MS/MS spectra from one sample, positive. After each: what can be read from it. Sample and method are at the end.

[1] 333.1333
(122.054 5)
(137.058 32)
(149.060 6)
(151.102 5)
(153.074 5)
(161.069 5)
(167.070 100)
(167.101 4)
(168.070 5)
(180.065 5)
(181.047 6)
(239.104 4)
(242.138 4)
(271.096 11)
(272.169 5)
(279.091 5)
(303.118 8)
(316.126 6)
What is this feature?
Best ion formula, uncertain: C18H21O6+. Confidence 0.84. Observed at 101 s.
Peak formulas, by exact mass: m/z 137.058 C8H9O2+; m/z 149.060 C9H9O2+; m/z 167.070 C9H11O3+; m/z 271.096 C16H15O4+ (C2H6O2 lost)

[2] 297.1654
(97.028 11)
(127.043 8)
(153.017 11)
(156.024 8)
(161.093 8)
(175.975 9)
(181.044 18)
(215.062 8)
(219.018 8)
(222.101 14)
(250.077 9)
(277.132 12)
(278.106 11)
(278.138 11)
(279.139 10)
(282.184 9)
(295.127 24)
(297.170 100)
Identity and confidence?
Fragments with one fitting formula: 97.028 C5H5O2+. Observed at 139 s.

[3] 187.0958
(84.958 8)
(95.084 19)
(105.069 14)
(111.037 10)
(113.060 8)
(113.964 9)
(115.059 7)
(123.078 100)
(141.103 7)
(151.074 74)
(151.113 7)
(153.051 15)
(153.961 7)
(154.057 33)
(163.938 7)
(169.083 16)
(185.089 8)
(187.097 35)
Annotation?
The ion is C9H15O4+. This scan alone may not settle the call. Much of the strong signal is not assigned to this ion. Observed at 113 s.

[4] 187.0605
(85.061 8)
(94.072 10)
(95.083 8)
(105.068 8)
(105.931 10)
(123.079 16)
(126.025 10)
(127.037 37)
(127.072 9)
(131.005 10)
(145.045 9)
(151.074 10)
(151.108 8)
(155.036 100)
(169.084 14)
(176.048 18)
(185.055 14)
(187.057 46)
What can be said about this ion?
Best ion formula, uncertain: C8H11O5+. Much of the strong signal is not assigned to this ion. Observed at 90 s.

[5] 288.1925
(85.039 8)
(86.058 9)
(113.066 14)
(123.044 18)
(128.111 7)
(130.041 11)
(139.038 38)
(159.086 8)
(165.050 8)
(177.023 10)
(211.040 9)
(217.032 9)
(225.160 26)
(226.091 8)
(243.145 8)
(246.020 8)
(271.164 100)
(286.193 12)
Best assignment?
Likely formula C13H25N3O4 ([M+H]+, ion C13H26N3O4+). This scan alone may not settle the call. Confidence 0.73. Observed at 99 s.
Peak formulas, by exact mass: m/z 85.039 C3H5N2O+; m/z 123.044 C7H7O2+; m/z 130.041 C9H6O+•; m/z 139.038 C7H7O3+; m/z 225.160 C12H21N2O2+ (CH5NO2 lost); m/z 271.164 C13H23N2O4+ (NH3 lost)

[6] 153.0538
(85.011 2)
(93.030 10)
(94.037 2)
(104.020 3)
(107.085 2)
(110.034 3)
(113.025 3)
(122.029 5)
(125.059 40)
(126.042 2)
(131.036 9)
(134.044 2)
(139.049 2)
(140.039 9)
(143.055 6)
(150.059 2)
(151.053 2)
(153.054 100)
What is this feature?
The ion is C8H9O3+. This scan alone may not settle the call. Observed at 127 s.

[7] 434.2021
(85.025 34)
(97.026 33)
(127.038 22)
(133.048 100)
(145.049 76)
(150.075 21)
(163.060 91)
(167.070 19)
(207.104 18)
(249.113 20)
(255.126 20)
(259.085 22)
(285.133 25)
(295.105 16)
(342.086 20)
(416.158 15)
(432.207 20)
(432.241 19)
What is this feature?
The ion is C19H32NO10+. Observed at 137 s.

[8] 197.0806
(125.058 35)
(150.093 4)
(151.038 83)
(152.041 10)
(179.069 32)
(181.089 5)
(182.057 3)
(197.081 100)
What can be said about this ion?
Likely formula C10H12O4 ([M+H]+, ion C10H13O4+). This scan alone may not settle the call. Confidence 0.89. Observed at 115 s.
Peak formulas, by exact mass: m/z 151.038 C8H7O3+ (C2H6O lost); m/z 179.069 C10H11O3+ (H2O lost); m/z 197.081 C10H13O4+ precursor
Ranked candidates for C10H12O4 [M+H]+: beta-Hydroxypropiovanillone, COc1cc(C(=O)CCO)ccc1O (0.28); Ethyl vanillate, CCOC(=O)c1ccc(O)c(OC)c1 (0.04); 2,4'-dihydroxy-3'-methoxypropiophenone, COc1cc(C(=O)C(C)O)ccc1O (0.03); other (0.65)

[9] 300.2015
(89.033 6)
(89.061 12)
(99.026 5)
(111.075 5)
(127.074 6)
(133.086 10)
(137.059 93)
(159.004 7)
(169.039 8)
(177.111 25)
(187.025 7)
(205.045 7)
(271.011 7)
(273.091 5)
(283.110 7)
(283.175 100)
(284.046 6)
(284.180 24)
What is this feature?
Best ion formula, uncertain: C12H30NO7+. Confidence 0.73. Observed at 93 s.
Peak formulas, by exact mass: m/z 127.074 C7H11O2+; m/z 133.086 C6H13O3+; m/z 137.059 C8H9O2+; m/z 283.175 C12H27O7+ (NH3 lost)
Ranked candidates for C12H26O7 [M+NH4]+: Hexaethylene glycol, OCCOCCOCCOCCOCCOCCO (0.30); COC(COCCOCCOCC(OC)OC)OC (0.03); other (0.67)

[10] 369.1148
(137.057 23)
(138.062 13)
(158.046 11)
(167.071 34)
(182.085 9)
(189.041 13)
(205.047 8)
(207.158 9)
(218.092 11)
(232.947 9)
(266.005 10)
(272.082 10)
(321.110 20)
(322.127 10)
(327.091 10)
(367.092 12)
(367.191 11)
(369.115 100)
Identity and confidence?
Best ion formula, uncertain: C15H22NaO9+. This scan alone may not settle the call. Observed at 102 s.

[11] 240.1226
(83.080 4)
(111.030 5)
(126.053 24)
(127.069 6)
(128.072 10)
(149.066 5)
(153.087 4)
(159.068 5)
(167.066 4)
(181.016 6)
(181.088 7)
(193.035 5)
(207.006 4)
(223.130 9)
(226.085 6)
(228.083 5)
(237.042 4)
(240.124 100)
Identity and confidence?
Best ion formula, uncertain: C12H18NO4+. This scan alone may not settle the call. Observed at 129 s.

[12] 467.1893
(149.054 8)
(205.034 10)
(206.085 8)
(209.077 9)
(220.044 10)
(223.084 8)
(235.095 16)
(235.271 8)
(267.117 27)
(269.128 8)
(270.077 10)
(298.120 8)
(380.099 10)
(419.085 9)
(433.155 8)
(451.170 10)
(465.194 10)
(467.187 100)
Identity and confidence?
Best ion formula, uncertain: C21H32NaO10+. This ion alone may not settle the call. Observed at 97 s.

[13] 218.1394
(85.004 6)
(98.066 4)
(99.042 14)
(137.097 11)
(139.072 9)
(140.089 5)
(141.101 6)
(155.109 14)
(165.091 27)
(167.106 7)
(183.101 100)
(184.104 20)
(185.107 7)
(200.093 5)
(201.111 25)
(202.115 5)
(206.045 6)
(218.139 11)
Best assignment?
Likely formula C10H16O4 ([M+NH4]+, ion C10H20NO4+). This scan alone may not settle the call. Confidence 0.90. Observed at 77 s.
Peak formulas, by exact mass: m/z 165.091 C10H13O2+ (2 H2O + NH3 lost); m/z 183.101 C10H15O3+ (H2O + NH3 lost); m/z 201.111 C10H17O4+ (NH3 lost); m/z 218.139 C10H20NO4+ precursor
Ranked candidates for C10H16O4 [M+NH4]+: 6,9-dioxo-decanoic acid, CC(=O)CCC(=O)CCCCC(=O)O (0.06); 2-[1-(carboxymethyl)cyclohexyl]acetic acid, O=C(O)CC1(CC(=O)O)CCCCC1 (0.04); CC12CCC3(C)C(C)(OOC3(C)O1)O2 (0.03); other (0.87)

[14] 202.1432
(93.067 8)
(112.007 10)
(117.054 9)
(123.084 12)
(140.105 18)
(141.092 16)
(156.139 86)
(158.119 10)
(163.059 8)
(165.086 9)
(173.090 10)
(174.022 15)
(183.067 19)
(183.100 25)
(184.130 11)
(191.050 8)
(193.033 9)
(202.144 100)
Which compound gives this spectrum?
Best ion formula, uncertain: C10H20NO3+. Observed at 104 s.

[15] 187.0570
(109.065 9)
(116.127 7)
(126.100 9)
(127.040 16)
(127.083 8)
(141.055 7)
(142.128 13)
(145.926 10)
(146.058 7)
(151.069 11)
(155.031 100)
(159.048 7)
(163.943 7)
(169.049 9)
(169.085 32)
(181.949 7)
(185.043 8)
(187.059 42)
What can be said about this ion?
Losses from the precursor: CH4O to 155.031. Observed at 92 s.

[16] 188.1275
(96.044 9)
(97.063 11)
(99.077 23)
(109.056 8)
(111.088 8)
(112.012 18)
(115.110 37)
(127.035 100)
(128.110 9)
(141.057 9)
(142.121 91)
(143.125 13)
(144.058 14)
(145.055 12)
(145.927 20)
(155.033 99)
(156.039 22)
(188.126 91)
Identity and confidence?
The ion is C9H18NO3+. This scan alone may not settle the call. Much of the strong signal is not assigned to this ion. Observed at 94 s.

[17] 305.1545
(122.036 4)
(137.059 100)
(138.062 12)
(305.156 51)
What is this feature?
Ranked ion formulas (unconfirmed): C21H21O2+ (score 0.41, explains 46%). Observed at 100 s.

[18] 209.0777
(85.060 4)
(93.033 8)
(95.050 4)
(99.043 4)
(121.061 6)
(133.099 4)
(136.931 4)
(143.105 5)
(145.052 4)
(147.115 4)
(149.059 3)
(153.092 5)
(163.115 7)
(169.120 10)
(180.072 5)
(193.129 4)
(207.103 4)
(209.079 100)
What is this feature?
Best ion formula, uncertain: C9H14NaO4+. This scan alone may not settle the call. Observed at 110 s.

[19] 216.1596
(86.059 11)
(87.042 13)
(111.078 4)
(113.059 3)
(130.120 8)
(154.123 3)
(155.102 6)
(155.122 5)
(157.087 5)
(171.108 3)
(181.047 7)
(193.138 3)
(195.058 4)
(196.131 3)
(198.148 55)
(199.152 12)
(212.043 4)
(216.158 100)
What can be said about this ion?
Likely formula C11H21NO3 ([M+H]+, ion C11H22NO3+). Confidence 0.81. Observed at 122 s.
Peak formulas, by exact mass: m/z 86.059 C4H8NO+; m/z 113.059 C6H9O2+; m/z 154.123 C9H16NO+ (C2H6O2 lost); m/z 198.148 C11H20NO2+ (H2O lost); m/z 216.158 C11H22NO3+ precursor

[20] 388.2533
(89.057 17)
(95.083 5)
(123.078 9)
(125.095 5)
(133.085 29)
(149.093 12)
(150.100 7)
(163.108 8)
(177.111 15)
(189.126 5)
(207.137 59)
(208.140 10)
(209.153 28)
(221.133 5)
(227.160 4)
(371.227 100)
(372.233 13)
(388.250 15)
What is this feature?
Tentatively Octaethylene glycol, OCCOCCOCCOCCOCCOCCOCCOCCO (C16H34O9, [M+NH4]+). This scan alone may not settle the call. Confidence 0.56. Observed at 133 s.
Peak formulas, by exact mass: m/z 133.085 C6H13O3+; m/z 189.126 C13H17O+; m/z 207.137 C13H19O2+; m/z 209.153 C13H21O2+; m/z 371.227 C16H35O9+ (NH3 lost); m/z 388.250 C16H38NO9+ precursor
Ranked candidates for C16H34O9 [M+NH4]+: Octaethylene glycol, OCCOCCOCCOCCOCCOCCOCCOCCO (0.56); other (0.44)

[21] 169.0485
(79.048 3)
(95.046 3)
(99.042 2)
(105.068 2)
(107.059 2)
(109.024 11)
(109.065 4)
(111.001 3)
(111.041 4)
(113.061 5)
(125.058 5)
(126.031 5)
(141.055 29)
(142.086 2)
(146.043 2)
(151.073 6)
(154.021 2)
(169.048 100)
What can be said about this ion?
Losses from the precursor: CO2 to 125.058. Fragments with one fitting formula: 109.065 C7H9O+. Observed at 84 s.

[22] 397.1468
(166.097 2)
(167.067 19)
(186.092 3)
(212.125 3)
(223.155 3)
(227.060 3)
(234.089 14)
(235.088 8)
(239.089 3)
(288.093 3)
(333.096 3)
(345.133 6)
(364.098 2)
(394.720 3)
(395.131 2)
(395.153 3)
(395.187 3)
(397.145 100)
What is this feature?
Best ion formula, uncertain: C17H26NaO9+. This scan alone may not settle the call. Observed at 119 s.

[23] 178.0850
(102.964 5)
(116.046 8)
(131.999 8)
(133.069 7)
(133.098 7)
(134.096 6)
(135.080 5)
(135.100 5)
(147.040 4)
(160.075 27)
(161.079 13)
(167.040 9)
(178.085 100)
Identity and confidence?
Losses from the precursor: H2O to 160.075, CO2 to 134.096. Fragments with one fitting formula: 135.080 C9H11O+, 134.096 C9H12N+. Observed at 102 s.

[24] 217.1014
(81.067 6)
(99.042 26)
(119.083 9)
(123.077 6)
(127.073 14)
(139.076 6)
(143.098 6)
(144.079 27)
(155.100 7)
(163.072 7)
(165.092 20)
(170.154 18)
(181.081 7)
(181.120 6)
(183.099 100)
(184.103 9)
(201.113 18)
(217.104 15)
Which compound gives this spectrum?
Fragments with one fitting formula: 139.076 C8H11O2+. Observed at 88 s.

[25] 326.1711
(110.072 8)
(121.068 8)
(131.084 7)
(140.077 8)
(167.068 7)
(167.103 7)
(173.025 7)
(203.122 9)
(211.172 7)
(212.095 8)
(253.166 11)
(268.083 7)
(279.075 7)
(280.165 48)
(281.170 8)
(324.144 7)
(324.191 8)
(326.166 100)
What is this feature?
Losses from the precursor: CH2O2 to 280.165. Observed at 108 s.
